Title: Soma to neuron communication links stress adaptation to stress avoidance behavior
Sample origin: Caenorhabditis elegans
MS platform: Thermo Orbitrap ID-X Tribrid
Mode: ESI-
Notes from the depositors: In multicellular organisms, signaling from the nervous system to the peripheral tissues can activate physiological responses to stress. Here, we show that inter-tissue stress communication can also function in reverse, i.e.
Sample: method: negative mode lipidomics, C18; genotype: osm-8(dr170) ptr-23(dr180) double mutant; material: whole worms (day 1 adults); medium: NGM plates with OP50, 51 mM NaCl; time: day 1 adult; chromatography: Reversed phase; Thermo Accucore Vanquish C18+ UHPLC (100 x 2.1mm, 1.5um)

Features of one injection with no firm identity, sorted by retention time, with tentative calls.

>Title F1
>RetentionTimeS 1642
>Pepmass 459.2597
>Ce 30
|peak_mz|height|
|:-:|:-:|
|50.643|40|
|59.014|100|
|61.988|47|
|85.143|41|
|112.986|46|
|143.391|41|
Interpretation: Ion formula probably C23H39O9-. A better scan would help confirm this. Some main peaks are unassigned, so the spectrum may be mixed. The spectrum may be mixed.

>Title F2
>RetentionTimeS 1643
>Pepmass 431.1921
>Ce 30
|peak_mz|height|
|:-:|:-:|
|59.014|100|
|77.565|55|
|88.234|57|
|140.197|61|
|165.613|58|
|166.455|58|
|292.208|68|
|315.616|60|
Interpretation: Ion formula probably C20H31O10-. A better scan would help confirm this. Some main peaks are unassigned, so the spectrum may be mixed. The spectrum may be mixed.

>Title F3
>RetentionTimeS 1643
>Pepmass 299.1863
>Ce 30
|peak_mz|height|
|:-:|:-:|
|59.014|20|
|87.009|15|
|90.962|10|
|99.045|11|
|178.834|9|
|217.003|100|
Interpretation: Ion formula probably C16H27O5-. This ion alone may not settle the call. Some main peaks are unassigned, so the spectrum may be mixed. The spectrum may be mixed.

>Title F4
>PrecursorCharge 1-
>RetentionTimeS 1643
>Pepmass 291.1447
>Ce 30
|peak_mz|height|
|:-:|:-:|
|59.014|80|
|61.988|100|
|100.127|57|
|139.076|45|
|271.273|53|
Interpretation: Ion formula probably C13H23O7-. A better scan would help confirm this.

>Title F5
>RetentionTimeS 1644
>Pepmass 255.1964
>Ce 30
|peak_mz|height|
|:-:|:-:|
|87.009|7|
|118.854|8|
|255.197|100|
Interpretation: The ion is C15H27O3-. A better scan would help confirm this. The spectrum may be mixed.

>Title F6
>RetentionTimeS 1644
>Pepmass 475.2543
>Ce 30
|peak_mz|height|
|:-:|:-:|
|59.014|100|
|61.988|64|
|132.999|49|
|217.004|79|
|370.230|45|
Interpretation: Ion formula probably C23H39O10-. This ion alone may not settle the call. Some main peaks are unassigned, so the spectrum may be mixed. The spectrum may be mixed.

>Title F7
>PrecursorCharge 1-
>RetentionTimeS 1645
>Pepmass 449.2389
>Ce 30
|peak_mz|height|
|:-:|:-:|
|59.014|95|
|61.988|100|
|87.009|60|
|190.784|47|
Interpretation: The ion is C21H37O10-. This ion alone may not settle the call. The spectrum may be mixed.

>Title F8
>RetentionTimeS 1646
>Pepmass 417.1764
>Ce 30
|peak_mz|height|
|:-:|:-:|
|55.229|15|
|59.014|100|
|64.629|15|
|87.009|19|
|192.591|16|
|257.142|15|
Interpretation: Fragment formulas: 87.009 C3H3O3-, 59.014 C2H3O2-. The ion is C19H29O10-. The spectrum may be mixed.

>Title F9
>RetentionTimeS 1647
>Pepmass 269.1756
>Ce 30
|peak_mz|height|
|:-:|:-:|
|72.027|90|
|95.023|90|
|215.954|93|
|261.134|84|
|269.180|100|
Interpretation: Ion formula probably C15H25O4-. The spectrum may be mixed.

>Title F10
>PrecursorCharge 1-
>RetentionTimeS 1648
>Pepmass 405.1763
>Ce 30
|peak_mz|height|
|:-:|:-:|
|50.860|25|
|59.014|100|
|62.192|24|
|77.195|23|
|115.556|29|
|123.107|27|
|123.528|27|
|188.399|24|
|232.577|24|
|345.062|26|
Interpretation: The ion is C18H29O10-. Some main peaks are unassigned, so the spectrum may be mixed. The spectrum may be mixed.

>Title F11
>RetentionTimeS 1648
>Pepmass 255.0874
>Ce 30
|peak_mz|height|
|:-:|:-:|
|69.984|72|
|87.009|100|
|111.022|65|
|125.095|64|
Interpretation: Ion formula probably C12H15O6-. The spectrum may be mixed.

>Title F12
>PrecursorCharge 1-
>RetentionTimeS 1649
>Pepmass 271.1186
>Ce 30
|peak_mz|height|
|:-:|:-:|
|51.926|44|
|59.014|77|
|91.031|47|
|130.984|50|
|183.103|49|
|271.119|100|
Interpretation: Peaks explained: 183.103 C10H15O3-, 59.014 C2H3O2-. Ion formula probably C13H19O6-.

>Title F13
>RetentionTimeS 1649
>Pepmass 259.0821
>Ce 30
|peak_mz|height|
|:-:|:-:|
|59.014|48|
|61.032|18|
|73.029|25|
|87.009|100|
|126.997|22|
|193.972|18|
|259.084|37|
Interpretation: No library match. No confident formula. The spectrum may be mixed.

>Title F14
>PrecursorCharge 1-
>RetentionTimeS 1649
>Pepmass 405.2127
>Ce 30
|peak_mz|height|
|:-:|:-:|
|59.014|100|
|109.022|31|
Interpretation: Ion formula probably C19H33O9-. A better scan would help confirm this. The spectrum may be mixed.

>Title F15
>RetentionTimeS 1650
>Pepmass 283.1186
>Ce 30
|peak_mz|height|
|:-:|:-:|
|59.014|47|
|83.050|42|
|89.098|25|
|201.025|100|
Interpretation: Main product ions: 89.098 C5H13O-, 83.050 C5H7O-, 59.014 C2H3O2-. Ion formula probably C14H19O6-. The spectrum may be mixed.
